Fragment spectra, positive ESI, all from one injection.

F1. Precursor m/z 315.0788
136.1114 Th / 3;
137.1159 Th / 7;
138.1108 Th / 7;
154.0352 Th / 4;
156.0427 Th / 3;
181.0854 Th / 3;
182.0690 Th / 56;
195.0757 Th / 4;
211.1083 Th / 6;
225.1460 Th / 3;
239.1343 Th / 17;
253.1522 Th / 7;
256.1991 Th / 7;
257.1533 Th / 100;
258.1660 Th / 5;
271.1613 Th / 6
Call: Ion formula C10H16N2NaO8+; adduct and structure open. A better scan would help confirm this. Some main peaks are unassigned, so the spectrum may be mixed. It comes off at 2.3 min.

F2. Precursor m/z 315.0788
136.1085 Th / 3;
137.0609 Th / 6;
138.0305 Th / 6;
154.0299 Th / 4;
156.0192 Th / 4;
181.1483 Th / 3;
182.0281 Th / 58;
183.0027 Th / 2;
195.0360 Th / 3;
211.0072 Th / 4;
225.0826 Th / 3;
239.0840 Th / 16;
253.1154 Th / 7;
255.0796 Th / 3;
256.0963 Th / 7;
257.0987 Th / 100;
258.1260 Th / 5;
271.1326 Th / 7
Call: Ion formula C10H16N2NaO8+; adduct and structure open. A better scan would help confirm this. Some main peaks are unassigned, so the spectrum may be mixed. It comes off at 2.3 min.

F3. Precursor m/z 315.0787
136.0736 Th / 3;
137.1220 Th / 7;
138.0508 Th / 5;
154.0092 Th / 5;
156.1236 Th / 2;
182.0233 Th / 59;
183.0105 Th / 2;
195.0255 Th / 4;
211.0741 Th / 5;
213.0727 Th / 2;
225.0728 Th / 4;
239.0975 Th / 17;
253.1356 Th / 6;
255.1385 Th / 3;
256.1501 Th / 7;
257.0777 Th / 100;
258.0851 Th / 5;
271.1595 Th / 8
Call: Tentatively EDTA, O=C(O)CN(CCN(CC(=O)O)CC(=O)O)CC(=O)O (C10H16N2O8, [M+Na]+). A better scan would help confirm this. It comes off at 2.2 min.
Candidates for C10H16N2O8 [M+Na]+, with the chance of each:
EDTA, O=C(O)CN(CCN(CC(=O)O)CC(=O)O)CC(=O)O (53%)
none of these (47%)
Peaks:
257.0777 C10H13N2O6+ (loss of H3NaO2)

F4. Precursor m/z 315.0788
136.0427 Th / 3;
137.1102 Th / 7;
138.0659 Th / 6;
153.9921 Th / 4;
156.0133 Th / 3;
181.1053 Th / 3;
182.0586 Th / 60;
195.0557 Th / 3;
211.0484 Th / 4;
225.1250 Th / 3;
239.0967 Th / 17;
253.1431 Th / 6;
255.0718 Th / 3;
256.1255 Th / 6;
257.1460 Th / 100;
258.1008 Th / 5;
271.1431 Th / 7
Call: Tentative composition C10H16N2NaO8+. A better scan would help confirm this. Some main peaks are unassigned, so the spectrum may be mixed. It comes off at 2.3 min.

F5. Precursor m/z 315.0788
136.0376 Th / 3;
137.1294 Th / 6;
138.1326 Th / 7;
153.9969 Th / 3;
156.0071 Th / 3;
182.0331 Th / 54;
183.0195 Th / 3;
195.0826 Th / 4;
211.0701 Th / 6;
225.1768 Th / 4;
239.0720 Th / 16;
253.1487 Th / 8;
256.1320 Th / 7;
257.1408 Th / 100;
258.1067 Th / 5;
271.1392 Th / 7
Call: Tentative composition C10H16N2NaO8+. A better scan would help confirm this. Some main peaks are unassigned, so the spectrum may be mixed. It comes off at 2.2 min.

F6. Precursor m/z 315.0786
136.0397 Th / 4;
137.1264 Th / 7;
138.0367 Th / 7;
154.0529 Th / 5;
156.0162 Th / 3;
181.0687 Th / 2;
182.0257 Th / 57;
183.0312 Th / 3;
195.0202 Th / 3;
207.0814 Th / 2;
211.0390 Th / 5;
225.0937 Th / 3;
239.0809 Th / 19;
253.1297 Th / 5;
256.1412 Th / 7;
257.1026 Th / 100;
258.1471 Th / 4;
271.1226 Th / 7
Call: Tentative composition C10H16N2NaO8+. A better scan would help confirm this. Some main peaks are unassigned, so the spectrum may be mixed. It comes off at 2.0 min.

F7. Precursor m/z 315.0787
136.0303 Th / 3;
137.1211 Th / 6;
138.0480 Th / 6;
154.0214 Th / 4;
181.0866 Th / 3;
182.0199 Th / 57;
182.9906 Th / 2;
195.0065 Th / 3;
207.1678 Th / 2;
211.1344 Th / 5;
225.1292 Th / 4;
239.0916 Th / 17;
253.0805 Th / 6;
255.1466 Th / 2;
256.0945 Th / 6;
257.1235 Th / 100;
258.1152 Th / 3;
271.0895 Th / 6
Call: Tentative composition C10H16N2NaO8+. A better scan would help confirm this. Some main peaks are unassigned, so the spectrum may be mixed. It comes off at 2.3 min.

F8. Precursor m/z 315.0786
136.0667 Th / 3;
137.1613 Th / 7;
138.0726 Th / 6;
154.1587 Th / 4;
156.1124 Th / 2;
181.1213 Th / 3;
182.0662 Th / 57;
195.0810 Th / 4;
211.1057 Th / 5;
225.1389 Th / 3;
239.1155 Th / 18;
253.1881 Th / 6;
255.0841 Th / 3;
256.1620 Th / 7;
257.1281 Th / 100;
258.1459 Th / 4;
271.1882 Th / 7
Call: Tentative composition C10H16N2NaO8+. A better scan would help confirm this. Some main peaks are unassigned, so the spectrum may be mixed. It comes off at 2.1 min.

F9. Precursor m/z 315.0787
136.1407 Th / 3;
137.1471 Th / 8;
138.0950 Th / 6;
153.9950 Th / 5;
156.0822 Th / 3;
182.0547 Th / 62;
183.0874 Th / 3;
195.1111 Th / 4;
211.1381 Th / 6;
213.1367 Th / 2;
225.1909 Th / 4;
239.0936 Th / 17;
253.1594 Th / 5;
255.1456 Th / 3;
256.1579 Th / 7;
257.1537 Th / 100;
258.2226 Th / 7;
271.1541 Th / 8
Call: Tentative composition C10H16N2NaO8+. A better scan would help confirm this. Some main peaks are unassigned, so the spectrum may be mixed. It comes off at 2.0 min.

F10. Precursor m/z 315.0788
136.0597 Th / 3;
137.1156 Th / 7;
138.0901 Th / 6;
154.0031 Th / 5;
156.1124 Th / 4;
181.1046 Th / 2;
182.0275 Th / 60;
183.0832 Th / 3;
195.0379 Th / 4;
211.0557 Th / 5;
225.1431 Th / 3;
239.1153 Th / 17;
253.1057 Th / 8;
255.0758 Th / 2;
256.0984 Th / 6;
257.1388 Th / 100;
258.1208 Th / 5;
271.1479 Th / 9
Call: Tentative composition C10H16N2NaO8+. A better scan would help confirm this. Some main peaks are unassigned, so the spectrum may be mixed. It comes off at 2.2 min.

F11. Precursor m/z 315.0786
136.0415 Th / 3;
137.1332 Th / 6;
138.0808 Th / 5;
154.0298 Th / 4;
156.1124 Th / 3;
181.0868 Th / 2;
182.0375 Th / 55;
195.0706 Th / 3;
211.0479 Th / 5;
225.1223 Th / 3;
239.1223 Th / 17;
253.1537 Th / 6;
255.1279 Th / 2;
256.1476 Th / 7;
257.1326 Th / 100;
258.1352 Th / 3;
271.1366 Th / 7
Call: Tentative composition C10H16N2NaO8+. A better scan would help confirm this. Some main peaks are unassigned, so the spectrum may be mixed. It comes off at 2.1 min.

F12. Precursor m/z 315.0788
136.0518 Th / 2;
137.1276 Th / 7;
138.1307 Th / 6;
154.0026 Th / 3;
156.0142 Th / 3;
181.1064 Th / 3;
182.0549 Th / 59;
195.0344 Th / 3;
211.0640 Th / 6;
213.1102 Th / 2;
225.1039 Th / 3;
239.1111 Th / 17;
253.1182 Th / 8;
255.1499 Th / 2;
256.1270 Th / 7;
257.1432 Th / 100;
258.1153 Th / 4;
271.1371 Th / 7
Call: Tentative composition C10H16N2NaO8+. A better scan would help confirm this. Some main peaks are unassigned, so the spectrum may be mixed. It comes off at 2.3 min.

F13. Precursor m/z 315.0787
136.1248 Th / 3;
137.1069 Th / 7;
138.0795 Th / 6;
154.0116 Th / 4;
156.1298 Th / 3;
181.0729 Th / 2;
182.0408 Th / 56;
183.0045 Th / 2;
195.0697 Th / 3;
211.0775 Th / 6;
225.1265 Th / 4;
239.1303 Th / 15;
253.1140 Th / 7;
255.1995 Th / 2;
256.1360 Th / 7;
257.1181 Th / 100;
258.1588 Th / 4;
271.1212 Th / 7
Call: Tentative composition C10H16N2NaO8+. A better scan would help confirm this. Some main peaks are unassigned, so the spectrum may be mixed. It comes off at 2.2 min.

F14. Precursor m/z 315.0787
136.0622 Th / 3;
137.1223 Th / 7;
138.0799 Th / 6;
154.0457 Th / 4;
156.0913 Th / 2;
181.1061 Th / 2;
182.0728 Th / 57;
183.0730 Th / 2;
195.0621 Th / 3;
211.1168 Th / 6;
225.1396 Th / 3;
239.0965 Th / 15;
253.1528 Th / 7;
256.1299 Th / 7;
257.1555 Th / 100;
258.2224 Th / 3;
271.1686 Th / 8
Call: Tentative composition C10H16N2NaO8+. A better scan would help confirm this. Some main peaks are unassigned, so the spectrum may be mixed. It comes off at 2.2 min.

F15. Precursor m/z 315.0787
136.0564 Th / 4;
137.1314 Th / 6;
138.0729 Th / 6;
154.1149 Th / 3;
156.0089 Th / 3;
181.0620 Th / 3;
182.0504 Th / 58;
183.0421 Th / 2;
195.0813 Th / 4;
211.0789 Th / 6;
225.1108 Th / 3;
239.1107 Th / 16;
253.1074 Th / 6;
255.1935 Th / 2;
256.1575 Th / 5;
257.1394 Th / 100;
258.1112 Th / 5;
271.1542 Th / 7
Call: Tentative composition C10H16N2NaO8+. A better scan would help confirm this. Some main peaks are unassigned, so the spectrum may be mixed. It comes off at 2.0 min.

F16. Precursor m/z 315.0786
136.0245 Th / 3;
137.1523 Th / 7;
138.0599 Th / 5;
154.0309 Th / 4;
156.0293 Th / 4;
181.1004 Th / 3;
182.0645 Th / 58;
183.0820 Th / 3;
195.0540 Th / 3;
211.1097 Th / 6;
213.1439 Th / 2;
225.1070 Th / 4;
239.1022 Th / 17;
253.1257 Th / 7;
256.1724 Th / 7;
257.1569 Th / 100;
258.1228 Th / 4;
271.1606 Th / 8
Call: Tentative composition C10H16N2NaO8+. A better scan would help confirm this. Some main peaks are unassigned, so the spectrum may be mixed. It comes off at 2.1 min.

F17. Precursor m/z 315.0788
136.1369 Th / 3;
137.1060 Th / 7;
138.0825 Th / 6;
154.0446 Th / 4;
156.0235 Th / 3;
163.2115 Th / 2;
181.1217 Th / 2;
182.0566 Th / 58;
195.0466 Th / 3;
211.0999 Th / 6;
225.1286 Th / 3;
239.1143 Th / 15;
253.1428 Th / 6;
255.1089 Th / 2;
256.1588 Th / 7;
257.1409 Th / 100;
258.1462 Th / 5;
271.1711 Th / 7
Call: Ion formula C10H16N2NaO8+; adduct and structure open. A better scan would help confirm this. Some main peaks are unassigned, so the spectrum may be mixed. It comes off at 2.3 min.

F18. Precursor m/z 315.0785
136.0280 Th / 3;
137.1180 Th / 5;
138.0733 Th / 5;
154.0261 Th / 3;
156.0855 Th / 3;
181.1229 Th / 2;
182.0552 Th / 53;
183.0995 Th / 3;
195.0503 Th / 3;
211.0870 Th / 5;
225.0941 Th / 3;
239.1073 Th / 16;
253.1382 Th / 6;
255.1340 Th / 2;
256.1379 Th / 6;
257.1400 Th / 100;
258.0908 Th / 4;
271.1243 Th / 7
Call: Tentative composition C10H16N2NaO8+. A better scan would help confirm this. Some main peaks are unassigned, so the spectrum may be mixed. It comes off at 2.2 min.

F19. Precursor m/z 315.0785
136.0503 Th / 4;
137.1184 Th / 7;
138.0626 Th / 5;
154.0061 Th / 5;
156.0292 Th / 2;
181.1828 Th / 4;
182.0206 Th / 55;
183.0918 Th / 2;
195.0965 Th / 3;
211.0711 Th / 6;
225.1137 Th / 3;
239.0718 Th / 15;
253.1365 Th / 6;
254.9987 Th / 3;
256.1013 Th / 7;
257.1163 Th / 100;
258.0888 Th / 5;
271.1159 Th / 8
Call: Tentative composition C10H16N2NaO8+. A better scan would help confirm this. Some main peaks are unassigned, so the spectrum may be mixed. It comes off at 2.1 min.

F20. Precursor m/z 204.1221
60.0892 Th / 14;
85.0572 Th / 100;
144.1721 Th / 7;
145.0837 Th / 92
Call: Ion formula C9H18NO4+; adduct and structure open. A better scan would help confirm this. Some main peaks are unassigned, so the spectrum may be mixed. It comes off at 2.0 min.

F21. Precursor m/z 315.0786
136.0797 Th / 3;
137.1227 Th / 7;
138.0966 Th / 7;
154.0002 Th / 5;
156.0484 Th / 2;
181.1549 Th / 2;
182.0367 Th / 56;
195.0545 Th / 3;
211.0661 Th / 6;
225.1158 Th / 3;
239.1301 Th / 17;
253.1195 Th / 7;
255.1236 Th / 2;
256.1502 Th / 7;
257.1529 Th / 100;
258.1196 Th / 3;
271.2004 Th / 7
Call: Tentative composition C10H16N2NaO8+. A better scan would help confirm this. Some main peaks are unassigned, so the spectrum may be mixed. It comes off at 2.1 min.

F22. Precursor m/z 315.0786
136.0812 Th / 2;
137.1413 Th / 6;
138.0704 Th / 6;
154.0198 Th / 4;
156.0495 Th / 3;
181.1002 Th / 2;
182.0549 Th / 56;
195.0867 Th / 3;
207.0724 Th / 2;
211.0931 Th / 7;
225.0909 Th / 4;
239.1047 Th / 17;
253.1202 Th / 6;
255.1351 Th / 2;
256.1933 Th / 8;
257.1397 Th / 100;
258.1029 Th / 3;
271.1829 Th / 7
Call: Tentative composition C10H16N2NaO8+. A better scan would help confirm this. Some main peaks are unassigned, so the spectrum may be mixed. It comes off at 2.1 min.

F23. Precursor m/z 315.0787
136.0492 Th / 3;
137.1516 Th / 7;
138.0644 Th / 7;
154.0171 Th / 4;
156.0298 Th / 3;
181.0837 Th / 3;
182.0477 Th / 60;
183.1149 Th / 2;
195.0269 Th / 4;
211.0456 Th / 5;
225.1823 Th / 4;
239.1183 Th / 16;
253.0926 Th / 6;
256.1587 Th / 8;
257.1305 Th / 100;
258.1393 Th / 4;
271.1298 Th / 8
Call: Tentative composition C10H16N2NaO8+. Some main peaks are unassigned, so the spectrum may be mixed. It comes off at 2.1 min.

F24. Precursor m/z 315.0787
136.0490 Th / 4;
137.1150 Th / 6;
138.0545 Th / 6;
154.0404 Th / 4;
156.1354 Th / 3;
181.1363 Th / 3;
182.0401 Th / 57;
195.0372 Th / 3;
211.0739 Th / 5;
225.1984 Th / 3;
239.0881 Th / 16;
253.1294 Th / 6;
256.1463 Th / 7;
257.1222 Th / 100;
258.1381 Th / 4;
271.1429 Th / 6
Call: Tentative composition C10H16N2NaO8+. A better scan would help confirm this. Some main peaks are unassigned, so the spectrum may be mixed. It comes off at 2.0 min.

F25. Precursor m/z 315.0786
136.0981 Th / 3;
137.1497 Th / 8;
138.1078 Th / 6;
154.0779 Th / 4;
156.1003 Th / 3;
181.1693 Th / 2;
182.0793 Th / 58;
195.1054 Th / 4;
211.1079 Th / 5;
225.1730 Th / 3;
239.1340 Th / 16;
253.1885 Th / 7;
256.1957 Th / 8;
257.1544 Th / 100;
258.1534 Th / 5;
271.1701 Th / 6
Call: Tentative composition C10H16N2NaO8+. A better scan would help confirm this. Some main peaks are unassigned, so the spectrum may be mixed. It comes off at 2.2 min.

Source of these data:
Source: Homo sapiens
Acquired on: LTQ Orbitrap Velos (Thermo Scientific)
Preparation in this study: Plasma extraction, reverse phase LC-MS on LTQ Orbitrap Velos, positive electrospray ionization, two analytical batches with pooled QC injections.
Material: maternal plasma
Title: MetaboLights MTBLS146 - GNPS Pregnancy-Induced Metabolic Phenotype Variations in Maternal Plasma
Keywords: Homo sapiens
MassIVE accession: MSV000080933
